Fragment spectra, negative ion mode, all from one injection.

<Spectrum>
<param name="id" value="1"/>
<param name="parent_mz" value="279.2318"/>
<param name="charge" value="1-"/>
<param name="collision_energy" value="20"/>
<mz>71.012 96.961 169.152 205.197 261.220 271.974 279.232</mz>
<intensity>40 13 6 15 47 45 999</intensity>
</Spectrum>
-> Ion formula probably C18H31O2-. Retention time: 2.7 min.

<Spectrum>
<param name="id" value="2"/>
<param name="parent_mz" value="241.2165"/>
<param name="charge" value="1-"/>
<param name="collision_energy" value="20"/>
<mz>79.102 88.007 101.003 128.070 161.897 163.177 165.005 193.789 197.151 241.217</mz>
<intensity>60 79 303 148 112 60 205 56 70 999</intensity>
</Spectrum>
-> Ion formula probably C15H29O2-. Retention time: 2.7 min.

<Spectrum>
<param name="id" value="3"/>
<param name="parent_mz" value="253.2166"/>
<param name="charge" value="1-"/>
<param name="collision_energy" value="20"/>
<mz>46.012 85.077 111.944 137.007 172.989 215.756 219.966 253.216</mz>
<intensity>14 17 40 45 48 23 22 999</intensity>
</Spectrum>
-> Ion formula probably C16H29O2-. Possibly formed in the source. Retention time: 2.6 min.

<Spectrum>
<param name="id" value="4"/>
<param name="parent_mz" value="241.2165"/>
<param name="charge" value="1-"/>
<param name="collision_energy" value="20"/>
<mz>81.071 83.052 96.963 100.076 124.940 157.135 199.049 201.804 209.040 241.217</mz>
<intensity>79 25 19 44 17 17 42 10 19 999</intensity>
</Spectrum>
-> Likely formula C15H30O2 ([M-H]-, ion C15H29O2-). Retention time: 2.5 min.

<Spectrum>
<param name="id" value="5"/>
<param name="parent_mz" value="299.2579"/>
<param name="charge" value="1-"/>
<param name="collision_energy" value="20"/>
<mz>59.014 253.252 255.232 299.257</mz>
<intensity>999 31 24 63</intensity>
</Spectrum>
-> Ion formula probably C18H35O3-. Retention time: 2.6 min.

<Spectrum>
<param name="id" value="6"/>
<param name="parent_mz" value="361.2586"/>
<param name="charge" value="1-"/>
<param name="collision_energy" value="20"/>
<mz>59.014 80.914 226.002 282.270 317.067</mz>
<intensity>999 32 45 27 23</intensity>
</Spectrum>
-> Ion formula probably C19H37O6-. Retention time: 2.5 min.

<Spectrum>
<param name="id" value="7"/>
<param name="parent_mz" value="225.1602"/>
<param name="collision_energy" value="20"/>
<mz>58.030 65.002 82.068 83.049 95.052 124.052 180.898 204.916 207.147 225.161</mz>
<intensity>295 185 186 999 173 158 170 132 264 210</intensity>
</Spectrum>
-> Ion formula probably C12H21N2O2-. A better scan would help confirm this. Retention time: 2.2 min.

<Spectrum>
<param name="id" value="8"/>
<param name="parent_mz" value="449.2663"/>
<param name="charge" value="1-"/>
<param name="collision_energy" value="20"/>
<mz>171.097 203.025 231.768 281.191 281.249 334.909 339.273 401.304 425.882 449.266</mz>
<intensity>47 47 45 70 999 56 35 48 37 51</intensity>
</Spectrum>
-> Ion formula probably C22H42O7P-. Retention time: 2.5 min.
Candidates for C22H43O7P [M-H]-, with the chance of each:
  CCCCCCCCC=CCCCCCCCC(=O)OC(CO)COP(=O)(O)OC, p=30%
  CCCCCCCCC=CCCCCCCCC(=O)OCC(O)COP(=O)(O)OC, p=5%
  something else, p=65%

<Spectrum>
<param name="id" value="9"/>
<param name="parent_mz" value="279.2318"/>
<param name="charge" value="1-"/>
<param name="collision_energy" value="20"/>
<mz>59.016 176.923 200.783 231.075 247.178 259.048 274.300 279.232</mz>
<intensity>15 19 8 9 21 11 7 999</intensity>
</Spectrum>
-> Ion formula probably C18H31O2-. A better scan would help confirm this. Retention time: 2.8 min.

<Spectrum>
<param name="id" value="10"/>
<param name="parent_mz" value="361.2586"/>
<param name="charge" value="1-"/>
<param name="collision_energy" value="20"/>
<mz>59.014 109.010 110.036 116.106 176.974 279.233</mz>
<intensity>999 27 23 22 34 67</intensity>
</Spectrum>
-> Ion formula probably C19H37O6-. Retention time: 2.7 min.

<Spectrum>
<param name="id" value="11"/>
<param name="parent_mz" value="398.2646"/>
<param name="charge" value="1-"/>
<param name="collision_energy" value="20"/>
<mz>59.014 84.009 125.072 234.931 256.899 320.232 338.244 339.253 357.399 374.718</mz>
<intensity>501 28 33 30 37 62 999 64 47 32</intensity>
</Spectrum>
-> Ion formula probably C20H36N3O5-. Retention time: 2.7 min.

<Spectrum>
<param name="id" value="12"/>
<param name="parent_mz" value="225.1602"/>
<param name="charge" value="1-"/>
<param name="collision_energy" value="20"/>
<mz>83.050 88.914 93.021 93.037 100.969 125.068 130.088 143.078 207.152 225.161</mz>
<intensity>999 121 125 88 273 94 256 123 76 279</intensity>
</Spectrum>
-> Ion formula probably C12H21N2O2-. A better scan would help confirm this. Retention time: 2.4 min.
Candidates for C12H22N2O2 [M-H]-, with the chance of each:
  1,8-diazacyclotetradeca-7,14-diene-7,14-diol, OC1=NCCCCCC(O)=NCCCCC1, p=10%
  something else, p=90%

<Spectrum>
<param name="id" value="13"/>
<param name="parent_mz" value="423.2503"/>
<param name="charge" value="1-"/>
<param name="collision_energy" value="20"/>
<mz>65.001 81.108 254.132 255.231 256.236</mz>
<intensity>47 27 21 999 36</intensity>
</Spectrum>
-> Tentatively CCCCCCCCCCCCCCCC(=O)OCC(O)COP(=O)(O)OC or a related isomer (C20H41O7P, [M-H]-). A better scan would help confirm this. Retention time: 2.3 min.
Candidates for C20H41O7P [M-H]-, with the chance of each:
  CCCCCCCCCCCCCCCC(=O)OCC(O)COP(=O)(O)OC, p=51%
  CCCCCCCCCCCCCCCC(=O)OC(CO)COP(=O)(O)OC (in silico), p=4%
  (2-methoxy-3-phosphonooxypropyl) hexadecanoate, CCCCCCCCCCCCCCCC(=O)OCC(COP(=O)(O)O)OC, p=4%
  something else, p=41%

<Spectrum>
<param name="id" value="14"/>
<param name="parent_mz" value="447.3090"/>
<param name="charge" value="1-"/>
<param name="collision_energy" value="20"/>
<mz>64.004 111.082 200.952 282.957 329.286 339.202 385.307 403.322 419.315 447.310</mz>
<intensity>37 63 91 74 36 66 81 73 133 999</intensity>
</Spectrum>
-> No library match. Formula: undetermined. Losses from the precursor: CO to 419.315. Fragments with one fitting formula: 111.082 C7H11O-. Retention time: 2.7 min.

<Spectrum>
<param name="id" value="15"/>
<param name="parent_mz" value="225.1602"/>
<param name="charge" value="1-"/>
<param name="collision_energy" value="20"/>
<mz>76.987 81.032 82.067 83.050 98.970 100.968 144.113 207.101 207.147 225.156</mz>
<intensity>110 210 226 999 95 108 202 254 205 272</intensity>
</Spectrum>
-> Likely formula C12H22N2O2 ([M-H]-, ion C12H21N2O2-). Retention time: 2.3 min.

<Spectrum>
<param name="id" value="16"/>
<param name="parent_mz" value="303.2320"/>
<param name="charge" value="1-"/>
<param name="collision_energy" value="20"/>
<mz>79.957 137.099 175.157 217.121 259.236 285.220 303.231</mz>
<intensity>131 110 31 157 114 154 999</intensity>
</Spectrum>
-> Ion formula probably C20H31O2-. Retention time: 2.6 min.

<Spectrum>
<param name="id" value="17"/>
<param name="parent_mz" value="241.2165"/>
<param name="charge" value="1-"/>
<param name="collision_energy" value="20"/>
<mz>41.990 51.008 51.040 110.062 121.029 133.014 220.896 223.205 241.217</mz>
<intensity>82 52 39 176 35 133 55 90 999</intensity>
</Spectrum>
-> Likely formula C15H30O2 ([M-H]-, ion C15H29O2-). Retention time: 2.4 min.

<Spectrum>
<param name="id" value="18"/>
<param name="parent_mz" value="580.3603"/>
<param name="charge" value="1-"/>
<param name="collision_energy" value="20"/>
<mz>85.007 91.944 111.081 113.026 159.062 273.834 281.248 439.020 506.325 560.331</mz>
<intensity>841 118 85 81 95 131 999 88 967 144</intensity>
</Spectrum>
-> Tentatively the lipid LPC 18:1 (C26H52NO7P, [M+CH3COO]-). The call may need more than this one scan. Retention time: 2.6 min.

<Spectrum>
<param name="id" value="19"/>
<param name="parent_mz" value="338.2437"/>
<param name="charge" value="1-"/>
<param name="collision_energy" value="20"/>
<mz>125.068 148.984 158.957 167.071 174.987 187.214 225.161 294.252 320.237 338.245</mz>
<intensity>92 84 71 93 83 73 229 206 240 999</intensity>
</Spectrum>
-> Ion formula probably C18H32N3O3-. Another ion of the same compound would help confirm this. Retention time: 2.2 min.

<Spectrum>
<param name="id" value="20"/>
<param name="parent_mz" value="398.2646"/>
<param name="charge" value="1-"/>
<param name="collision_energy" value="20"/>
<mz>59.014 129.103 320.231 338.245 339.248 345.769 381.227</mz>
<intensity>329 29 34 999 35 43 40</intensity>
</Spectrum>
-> Ion formula probably C20H36N3O5-. Retention time: 2.6 min.

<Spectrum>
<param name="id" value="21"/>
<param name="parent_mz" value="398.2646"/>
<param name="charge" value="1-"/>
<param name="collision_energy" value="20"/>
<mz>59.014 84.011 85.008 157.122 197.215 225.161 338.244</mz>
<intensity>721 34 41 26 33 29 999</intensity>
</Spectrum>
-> Ion formula probably C20H36N3O5-. Retention time: 2.5 min.

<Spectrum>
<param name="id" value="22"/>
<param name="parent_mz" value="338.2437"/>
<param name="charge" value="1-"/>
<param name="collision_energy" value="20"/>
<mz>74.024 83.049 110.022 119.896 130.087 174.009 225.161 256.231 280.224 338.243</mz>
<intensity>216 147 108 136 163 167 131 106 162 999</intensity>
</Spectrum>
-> Ion formula probably C18H32N3O3-. Another ion of the same compound would help confirm this. Retention time: 2.4 min.

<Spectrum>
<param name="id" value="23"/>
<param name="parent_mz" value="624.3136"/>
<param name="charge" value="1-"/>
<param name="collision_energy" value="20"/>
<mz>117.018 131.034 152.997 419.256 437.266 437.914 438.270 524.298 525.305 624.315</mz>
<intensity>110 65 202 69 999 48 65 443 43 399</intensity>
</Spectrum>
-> Tentatively the lipid PS 22:1;O2 (C28H52NO12P, [M-H]-). Retention time: 2.2 min.

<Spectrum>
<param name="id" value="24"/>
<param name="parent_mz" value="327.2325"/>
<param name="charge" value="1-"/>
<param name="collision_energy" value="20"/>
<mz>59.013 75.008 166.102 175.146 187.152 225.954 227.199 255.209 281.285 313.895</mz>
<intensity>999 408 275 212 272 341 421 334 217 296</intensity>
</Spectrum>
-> Ion formula C22H31O2-; adduct and structure open. Some main peaks are unassigned, so the spectrum may be mixed. Retention time: 2.5 min.

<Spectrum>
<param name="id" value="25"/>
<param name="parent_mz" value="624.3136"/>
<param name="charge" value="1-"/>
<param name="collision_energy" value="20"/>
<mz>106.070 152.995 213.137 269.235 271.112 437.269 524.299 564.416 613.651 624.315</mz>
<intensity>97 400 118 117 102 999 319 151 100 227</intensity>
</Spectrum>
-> Tentatively the lipid PS 22:1;O2 (C28H52NO12P, [M-H]-). A better scan would help confirm this. Retention time: 2.3 min.

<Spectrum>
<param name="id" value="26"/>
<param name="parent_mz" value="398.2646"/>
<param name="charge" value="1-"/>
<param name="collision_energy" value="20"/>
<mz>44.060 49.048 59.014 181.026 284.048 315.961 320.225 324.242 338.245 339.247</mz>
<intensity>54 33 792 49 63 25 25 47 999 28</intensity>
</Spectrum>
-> Ion formula probably C20H36N3O5-. Retention time: 2.6 min.

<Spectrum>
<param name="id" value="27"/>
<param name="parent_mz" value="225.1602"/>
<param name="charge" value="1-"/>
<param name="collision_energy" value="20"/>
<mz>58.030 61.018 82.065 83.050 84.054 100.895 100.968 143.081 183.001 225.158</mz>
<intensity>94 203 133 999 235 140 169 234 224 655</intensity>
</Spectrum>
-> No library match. Tentative formulas, best first: C12H21N2O2-, score 0.32. Fragments with one fitting formula: 83.050 C5H7O-, 58.030 C2H4NO-. Retention time: 2.6 min.

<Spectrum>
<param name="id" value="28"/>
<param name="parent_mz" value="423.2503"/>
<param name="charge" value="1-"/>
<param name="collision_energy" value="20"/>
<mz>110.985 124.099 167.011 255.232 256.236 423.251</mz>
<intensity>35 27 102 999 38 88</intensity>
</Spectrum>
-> Tentatively CCCCCCCCCCCCCCCC(=O)OCC(O)COP(=O)(O)OC or a related isomer (C20H41O7P, [M-H]-). Retention time: 2.4 min.
Candidates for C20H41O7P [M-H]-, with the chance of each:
  CCCCCCCCCCCCCCCC(=O)OCC(O)COP(=O)(O)OC, p=55%
  CCCCCCCCCCCCCCCC(=O)OC(CO)COP(=O)(O)OC (in silico), p=4%
  (2-methoxy-3-phosphonooxypropyl) hexadecanoate, CCCCCCCCCCCCCCCC(=O)OCC(COP(=O)(O)O)OC, p=4%
  something else, p=37%

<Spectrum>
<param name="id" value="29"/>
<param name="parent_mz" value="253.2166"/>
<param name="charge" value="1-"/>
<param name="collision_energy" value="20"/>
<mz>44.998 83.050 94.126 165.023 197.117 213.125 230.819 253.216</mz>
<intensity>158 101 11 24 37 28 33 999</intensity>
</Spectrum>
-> Ion formula probably C16H29O2-. Retention time: 2.5 min.

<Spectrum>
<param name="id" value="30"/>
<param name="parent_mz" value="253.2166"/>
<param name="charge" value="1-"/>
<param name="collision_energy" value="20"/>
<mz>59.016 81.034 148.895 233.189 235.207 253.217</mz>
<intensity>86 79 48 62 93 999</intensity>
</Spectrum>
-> Likely formula C16H30O2 ([M-H]-, ion C16H29O2-). Retention time: 2.5 min.

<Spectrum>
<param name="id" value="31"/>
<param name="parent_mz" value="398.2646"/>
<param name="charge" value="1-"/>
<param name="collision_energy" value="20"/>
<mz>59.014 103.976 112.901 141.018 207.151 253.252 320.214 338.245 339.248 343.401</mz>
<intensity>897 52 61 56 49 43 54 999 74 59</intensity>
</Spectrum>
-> Ion formula probably C20H36N3O5-. Retention time: 2.4 min.

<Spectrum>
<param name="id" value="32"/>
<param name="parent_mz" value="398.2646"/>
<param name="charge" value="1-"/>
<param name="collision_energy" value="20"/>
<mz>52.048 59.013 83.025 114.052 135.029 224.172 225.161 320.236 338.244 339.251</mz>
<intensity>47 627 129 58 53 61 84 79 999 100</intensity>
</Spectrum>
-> Ion formula probably C20H36N3O5-. Retention time: 2.3 min.

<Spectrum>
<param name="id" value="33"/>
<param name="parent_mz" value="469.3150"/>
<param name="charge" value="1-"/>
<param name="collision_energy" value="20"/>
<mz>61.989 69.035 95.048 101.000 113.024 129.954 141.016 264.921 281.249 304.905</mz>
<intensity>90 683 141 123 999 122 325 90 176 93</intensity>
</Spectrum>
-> Ion formula probably C26H45O7-. Retention time: 2.7 min.

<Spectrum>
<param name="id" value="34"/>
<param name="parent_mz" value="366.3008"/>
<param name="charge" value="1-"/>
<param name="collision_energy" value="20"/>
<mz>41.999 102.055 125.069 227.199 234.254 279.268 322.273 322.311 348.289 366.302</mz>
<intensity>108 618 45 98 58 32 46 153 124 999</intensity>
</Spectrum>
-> Likely formula C22H41NO3 ([M-H]-, ion C22H40NO3-). Retention time: 2.5 min.

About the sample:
Source given for the study: Mesocricetus auratus
MS platform: Agilent 6545 QTOF
Study design: Untargeted lipidomics of Syrian hamster brain across hibernation stages: torpor, arousal and euthermic control. The study uses iterative MS/MS to annotate brain lipids and re-identify a methylated lysophosphatidic acid that increases in torpor.
This injection: material: Brain; chromatography: Reversed phase; Agilent InfinityLab Poroshell 120 EC-C18 (100 x 3mm,2.7um)
Data set: Advanced Lipidomics Using UHPLC-ESI-QTOF-MS/MS Reveals Novel Lipids in Hibernating Syrian Hamsters
